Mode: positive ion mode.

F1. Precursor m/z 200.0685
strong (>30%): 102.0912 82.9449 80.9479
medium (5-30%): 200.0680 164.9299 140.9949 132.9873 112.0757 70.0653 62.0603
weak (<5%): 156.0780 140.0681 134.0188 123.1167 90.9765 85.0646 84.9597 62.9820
Best ion formula, uncertain: C7H15KNO3+. Another ion of the same compound would help confirm this. Much of the strong signal is not assigned to this ion. Retention time: 16 s.

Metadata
Sample origin: Homo sapiens
MS platform: Q Exactive
Preparation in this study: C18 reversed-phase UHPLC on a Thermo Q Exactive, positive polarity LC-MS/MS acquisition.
Method: C18 RP-UHPLC, positive mode, Q Exactive
Material: blood plasma
Dataset: ONR HumanStudy
